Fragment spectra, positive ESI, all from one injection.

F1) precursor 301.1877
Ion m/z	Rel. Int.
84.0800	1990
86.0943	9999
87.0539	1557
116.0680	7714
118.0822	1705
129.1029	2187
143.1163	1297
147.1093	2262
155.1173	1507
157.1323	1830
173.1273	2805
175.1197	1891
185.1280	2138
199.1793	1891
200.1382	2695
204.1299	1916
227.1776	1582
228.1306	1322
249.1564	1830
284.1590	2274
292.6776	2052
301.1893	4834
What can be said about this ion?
Losses from the precursor: NH3 to 284.1590. Low-mass fragments fit 155.1173 C8H15N2O+, 87.0539 C3H7N2O+, 84.0800 C5H10N+. Commonly read as 84.0800 (lysine or pipecolate immonium), though other structures fit. No formula scored well. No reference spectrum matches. Eluted at 2.1 min.

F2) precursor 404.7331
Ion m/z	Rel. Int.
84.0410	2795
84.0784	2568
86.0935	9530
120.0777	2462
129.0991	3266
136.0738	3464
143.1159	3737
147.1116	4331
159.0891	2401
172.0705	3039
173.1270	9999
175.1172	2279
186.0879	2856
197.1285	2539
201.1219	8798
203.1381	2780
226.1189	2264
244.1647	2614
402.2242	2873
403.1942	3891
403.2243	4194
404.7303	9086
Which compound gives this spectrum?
Low-mass fragments fit 147.1116 C6H15N2O2+. No formula scored well. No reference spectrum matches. Eluted at 2.2 min.

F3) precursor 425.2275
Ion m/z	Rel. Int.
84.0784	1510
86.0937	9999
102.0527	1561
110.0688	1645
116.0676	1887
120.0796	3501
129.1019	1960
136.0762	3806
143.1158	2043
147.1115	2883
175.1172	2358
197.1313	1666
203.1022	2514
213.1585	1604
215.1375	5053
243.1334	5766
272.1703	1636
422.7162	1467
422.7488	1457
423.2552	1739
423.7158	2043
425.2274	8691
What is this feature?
Low-mass fragments fit 147.1115 C6H15N2O2+, 129.1019 C6H13N2O+, 120.0796 C8H10N+. Commonly read as 120.0796 (phenylalanine immonium), though other structures fit. No formula scored well. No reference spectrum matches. Eluted at 2.3 min.

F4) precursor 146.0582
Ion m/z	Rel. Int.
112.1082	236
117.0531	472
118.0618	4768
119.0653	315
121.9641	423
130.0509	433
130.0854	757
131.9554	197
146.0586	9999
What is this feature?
Losses from the precursor: CO to 118.0618. No formula scored well. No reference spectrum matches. Eluted at 3.0 min.

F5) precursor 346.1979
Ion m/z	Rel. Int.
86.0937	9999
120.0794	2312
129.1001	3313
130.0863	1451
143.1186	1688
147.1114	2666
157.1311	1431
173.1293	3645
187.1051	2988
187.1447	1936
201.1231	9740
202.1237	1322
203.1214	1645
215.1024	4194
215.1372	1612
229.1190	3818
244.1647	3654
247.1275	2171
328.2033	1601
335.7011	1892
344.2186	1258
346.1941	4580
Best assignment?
Best ion formula, uncertain: C15H28N3O6+. A better scan would help confirm this. Eluted at 2.4 min.

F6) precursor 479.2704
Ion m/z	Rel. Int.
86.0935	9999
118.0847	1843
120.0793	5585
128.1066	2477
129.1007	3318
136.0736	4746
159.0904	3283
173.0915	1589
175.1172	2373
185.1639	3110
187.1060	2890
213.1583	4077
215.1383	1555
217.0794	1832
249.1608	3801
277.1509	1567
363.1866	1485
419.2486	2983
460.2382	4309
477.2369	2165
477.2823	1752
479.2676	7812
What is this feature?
Losses from the precursor: C2H4O2 to 419.2486. Low-mass fragments fit 159.0904 C10H11N2+, 128.1066 C7H14NO+, 120.0793 C8H10N+, 118.0847 C5H12NO2+. Commonly read as 159.0904 (tryptophan immonium), 120.0793 (phenylalanine immonium), though other structures fit. No formula scored well. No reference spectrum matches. Eluted at 3.0 min.

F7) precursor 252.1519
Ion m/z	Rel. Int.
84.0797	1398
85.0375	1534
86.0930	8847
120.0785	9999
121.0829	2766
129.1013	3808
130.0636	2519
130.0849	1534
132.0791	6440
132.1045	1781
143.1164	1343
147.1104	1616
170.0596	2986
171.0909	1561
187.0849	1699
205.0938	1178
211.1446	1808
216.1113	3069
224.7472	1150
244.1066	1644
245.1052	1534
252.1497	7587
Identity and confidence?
Low-mass fragments fit 84.0797 C5H10N+. No formula scored well. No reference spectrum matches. Eluted at 2.5 min.

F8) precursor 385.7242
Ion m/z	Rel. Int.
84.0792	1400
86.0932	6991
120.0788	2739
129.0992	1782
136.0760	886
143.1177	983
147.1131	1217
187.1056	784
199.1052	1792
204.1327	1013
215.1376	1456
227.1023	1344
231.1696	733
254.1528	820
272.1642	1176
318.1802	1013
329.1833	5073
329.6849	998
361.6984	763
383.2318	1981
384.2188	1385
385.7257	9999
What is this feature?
Low-mass fragments fit 143.1177 C7H15N2O+. No formula scored well. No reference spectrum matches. Eluted at 2.3 min.

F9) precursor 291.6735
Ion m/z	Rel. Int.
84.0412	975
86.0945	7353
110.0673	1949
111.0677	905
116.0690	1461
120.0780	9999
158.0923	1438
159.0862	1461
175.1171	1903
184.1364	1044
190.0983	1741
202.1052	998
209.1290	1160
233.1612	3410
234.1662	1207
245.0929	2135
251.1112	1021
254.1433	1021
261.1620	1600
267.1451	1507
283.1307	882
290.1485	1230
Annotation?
No formula scored well. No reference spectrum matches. Eluted at 2.8 min.

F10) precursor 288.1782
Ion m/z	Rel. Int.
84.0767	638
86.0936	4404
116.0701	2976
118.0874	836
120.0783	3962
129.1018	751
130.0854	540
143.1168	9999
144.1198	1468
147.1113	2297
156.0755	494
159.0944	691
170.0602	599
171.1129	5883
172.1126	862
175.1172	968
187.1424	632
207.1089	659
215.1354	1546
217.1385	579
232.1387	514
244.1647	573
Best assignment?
Low-mass fragments fit 130.0854 C6H12NO2+, 129.1018 C6H13N2O+, 116.0701 C5H10NO2+. No formula scored well. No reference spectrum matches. Eluted at 2.2 min.

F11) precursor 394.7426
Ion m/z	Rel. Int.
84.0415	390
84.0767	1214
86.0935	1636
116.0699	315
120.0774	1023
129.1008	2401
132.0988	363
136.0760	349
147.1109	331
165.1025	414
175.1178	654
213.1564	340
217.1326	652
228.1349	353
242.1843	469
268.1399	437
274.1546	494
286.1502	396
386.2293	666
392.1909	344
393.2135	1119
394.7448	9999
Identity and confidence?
Low-mass fragments fit 116.0699 C5H10NO2+. No formula scored well. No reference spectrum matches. Eluted at 2.5 min.

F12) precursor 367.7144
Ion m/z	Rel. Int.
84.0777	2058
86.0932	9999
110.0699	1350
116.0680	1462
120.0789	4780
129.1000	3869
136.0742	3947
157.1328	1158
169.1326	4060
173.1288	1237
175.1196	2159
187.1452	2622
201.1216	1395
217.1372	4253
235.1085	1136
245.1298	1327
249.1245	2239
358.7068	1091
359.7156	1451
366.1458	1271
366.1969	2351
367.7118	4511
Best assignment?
Low-mass fragments fit 157.1328 C8H17N2O+, 110.0699 C5H8N3+. No formula scored well. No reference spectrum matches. Eluted at 2.4 min.

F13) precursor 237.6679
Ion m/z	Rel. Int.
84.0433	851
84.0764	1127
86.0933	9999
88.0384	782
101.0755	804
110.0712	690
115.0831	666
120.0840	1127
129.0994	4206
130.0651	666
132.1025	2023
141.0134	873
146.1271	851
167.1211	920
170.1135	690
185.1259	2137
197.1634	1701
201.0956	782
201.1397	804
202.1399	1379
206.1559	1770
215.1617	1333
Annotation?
No formula scored well. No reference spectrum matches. Eluted at 2.4 min.

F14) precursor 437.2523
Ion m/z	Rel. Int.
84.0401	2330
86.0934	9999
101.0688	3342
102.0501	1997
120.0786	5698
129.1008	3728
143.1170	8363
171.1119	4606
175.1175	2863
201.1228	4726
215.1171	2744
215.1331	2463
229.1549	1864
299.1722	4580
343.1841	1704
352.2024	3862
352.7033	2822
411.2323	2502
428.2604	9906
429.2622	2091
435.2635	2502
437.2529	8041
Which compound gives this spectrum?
Low-mass fragments fit 171.1119 C8H15N2O2+, 143.1170 C7H15N2O+. No formula scored well. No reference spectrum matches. Eluted at 2.9 min.

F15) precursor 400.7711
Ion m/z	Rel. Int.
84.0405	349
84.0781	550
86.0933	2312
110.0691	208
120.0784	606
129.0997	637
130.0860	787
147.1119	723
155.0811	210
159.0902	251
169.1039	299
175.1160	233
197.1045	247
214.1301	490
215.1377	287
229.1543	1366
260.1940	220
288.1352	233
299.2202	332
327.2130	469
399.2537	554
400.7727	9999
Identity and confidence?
Low-mass fragments fit 159.0902 C10H11N2+, 147.1119 C6H15N2O2+, 130.0860 C6H12NO2+. No formula scored well. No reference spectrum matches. Eluted at 2.6 min.

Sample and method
Source: Mus musculus
MS platform: maXis
Preparation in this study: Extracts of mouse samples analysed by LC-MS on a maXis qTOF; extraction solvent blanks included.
Sample metadata: model: MUP-uPA; genotype: Iga knockout
Data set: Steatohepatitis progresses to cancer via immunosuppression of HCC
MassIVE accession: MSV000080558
